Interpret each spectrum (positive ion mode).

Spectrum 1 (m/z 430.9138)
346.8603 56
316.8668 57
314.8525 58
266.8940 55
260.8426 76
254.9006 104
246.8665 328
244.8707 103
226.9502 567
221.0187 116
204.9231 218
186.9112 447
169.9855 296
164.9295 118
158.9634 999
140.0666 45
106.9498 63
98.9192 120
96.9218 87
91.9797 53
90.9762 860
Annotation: Likely inorganic or metal-containing ion. (p = 0.65). RT 15 s.

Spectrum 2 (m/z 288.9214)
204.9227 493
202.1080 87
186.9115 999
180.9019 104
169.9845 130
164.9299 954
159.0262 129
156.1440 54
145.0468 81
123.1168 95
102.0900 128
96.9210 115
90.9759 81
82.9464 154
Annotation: Likely inorganic or metal-containing ion. (p = 0.80). RT 15 s.

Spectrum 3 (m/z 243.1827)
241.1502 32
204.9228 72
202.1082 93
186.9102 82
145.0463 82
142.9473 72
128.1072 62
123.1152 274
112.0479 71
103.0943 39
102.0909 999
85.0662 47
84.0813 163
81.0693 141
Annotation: By mass alone: 128.1072 C7H14NO+, 84.0813 C5H10N+, 81.0693 C6H9+. Often a marker: 84.0813 (lysine or pipecolate immonium); isomers are possible. Formula: undetermined. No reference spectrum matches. RT 17 s.

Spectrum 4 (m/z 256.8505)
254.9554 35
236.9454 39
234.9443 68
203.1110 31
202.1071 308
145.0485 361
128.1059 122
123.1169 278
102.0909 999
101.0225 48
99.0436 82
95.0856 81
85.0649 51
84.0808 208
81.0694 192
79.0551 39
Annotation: Formula: undetermined. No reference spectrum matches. RT 164 s.

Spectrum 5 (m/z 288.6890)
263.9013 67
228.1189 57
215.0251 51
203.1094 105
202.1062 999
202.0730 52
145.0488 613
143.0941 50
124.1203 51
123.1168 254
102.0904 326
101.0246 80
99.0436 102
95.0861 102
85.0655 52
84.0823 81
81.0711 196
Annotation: By mass alone: 85.0655 C5H9O+. Formula: undetermined. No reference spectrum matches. RT 180 s.

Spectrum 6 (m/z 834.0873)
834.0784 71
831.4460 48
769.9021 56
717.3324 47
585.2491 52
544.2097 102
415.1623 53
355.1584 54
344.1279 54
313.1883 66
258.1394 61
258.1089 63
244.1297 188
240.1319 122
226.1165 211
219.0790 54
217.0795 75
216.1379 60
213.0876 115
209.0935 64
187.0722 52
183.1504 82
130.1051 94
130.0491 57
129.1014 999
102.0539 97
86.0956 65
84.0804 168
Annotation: By mass alone: 130.0491 C5H8NO3+, 102.0539 C4H8NO2+, 86.0956 C5H12N+, 84.0804 C5H10N+. Often a marker: 84.0804 (lysine or pipecolate immonium); isomers are possible. Formula: undetermined. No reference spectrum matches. RT 182 s.

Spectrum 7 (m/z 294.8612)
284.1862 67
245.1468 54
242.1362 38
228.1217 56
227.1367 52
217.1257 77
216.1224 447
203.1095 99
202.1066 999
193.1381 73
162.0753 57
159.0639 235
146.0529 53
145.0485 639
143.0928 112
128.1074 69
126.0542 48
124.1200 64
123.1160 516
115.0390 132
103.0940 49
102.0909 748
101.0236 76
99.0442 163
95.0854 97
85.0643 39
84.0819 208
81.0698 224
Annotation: By mass alone: 81.0698 C6H9+. Formula: undetermined. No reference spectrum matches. RT 186 s.

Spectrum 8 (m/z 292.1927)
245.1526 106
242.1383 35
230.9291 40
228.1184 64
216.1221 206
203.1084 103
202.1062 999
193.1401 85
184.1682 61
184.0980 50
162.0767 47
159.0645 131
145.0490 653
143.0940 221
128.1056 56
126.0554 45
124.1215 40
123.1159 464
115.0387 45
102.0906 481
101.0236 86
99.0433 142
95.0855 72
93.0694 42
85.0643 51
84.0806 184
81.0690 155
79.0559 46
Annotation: By mass alone: 101.0236 C4H5O3+, 95.0855 C7H11+, 84.0806 C5H10N+, 81.0690 C6H9+. Often a marker: 84.0806 (lysine or pipecolate immonium); isomers are possible. Formula: undetermined. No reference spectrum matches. RT 191 s.

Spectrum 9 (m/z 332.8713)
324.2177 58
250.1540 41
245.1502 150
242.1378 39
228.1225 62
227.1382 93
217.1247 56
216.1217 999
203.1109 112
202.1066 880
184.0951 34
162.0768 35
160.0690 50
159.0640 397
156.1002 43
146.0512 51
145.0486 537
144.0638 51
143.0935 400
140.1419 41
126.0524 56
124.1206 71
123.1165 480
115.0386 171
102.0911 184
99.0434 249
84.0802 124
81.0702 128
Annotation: By mass alone: 123.1165 C9H15+, 115.0386 C5H7O3+, 84.0802 C5H10N+, 81.0702 C6H9+. Formula: undetermined. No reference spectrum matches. RT 205 s.

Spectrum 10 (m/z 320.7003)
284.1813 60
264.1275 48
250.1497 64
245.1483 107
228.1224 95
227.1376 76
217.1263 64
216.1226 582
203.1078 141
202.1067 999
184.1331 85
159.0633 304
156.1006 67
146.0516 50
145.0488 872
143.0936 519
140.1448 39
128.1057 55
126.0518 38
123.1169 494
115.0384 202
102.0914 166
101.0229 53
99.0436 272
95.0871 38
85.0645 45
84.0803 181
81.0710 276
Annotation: By mass alone: 115.0384 C5H7O3+, 102.0914 C5H12NO+, 101.0229 C4H5O3+, 84.0803 C5H10N+. Often a marker: 84.0803 (lysine or pipecolate immonium); isomers are possible. Formula: undetermined. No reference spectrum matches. RT 205 s.

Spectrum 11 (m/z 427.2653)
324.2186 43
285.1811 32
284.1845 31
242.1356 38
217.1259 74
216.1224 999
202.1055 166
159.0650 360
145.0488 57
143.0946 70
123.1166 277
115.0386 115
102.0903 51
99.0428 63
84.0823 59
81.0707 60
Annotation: By mass alone: 123.1166 C9H15+, 115.0386 C5H7O3+. Formula: undetermined. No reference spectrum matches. RT 206 s.

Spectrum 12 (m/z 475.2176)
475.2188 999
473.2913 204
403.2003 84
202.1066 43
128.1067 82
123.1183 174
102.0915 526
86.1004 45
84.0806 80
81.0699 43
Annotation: By mass alone: 102.0915 C5H12NO+, 84.0806 C5H10N+, 81.0699 C6H9+. Often a marker: 84.0806 (lysine or pipecolate immonium); isomers are possible. Formula: undetermined. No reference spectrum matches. RT 225 s.

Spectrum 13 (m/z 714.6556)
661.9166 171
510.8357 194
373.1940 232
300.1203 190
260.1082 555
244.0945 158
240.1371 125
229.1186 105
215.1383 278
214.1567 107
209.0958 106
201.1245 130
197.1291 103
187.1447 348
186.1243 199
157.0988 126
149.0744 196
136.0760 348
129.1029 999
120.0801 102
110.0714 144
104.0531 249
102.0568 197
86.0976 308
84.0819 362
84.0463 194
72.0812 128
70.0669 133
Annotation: By mass alone: 136.0760 C8H10NO+, 120.0801 C8H10N+, 72.0812 C4H10N+. Often a marker: 136.0760 (tyrosine immonium); isomers are possible. Formula: undetermined. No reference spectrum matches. RT 236 s.

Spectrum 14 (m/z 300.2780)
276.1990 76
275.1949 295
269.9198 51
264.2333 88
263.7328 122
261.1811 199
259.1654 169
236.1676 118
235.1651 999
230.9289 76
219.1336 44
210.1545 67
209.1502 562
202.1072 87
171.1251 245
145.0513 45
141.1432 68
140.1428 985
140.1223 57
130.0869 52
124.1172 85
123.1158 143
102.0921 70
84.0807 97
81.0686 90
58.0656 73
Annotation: By mass alone: 84.0807 C5H10N+, 58.0656 C3H8N+. Formula: undetermined. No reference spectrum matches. RT 241 s.

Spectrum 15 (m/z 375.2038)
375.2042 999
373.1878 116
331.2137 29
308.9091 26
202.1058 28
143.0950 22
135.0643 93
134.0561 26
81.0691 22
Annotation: Best ion formula, uncertain: C24H27N2O2+. This scan alone may not settle the call. RT 281 s.

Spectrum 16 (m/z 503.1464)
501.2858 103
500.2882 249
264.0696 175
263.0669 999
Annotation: Best ion formula, uncertain: C30H24NaO6+. (p = 0.81). RT 320 s.
Fragment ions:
263.0669 C15H12NaO3+

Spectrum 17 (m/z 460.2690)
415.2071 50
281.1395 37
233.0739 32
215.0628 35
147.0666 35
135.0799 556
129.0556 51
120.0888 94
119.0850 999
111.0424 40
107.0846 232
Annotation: By mass alone: 119.0850 C9H11+, 107.0846 C8H11+. Formula: undetermined. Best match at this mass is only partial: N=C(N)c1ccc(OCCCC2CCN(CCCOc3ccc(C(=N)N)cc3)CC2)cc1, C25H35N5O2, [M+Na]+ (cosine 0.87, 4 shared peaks). RT 342 s.

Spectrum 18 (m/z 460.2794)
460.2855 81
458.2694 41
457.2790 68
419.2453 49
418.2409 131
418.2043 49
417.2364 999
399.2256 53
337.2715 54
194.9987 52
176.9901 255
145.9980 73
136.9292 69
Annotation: Best ion formula, uncertain: C21H44NNaO6P+. This scan alone may not settle the call. (p = 0.75). RT 394 s.
Fragment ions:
145.9980 C2H6NNaO3P+
337.2715 C19H38NaO3+
399.2256 C19H37NaO5P+ (C2H7NO lost)
417.2364 C19H39NaO6P+ (C2H5N lost)

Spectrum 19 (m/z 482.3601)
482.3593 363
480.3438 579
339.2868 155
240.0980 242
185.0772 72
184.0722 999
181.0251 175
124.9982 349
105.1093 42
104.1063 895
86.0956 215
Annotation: Likely the lipid LPC O-16:0 (C24H52NO6P, [M+H]+). (p = 0.75). RT 397 s.
Fragment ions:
86.0956 C5H12N+
104.1063 C5H14NO+
181.0251 C5H10O5P+
184.0722 C5H15NO4P+
240.0980 C8H19NO5P+
339.2868 C21H39O3+
482.3593 C24H53NO6P+ (precursor)

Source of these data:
Sample origin: Mus musculus
Instrument: impact
Preparation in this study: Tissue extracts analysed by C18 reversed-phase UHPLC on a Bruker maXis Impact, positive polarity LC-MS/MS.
Material: cervix
Method: C18 RP-UHPLC positive maXis Impact
Treatment: Candida colonization
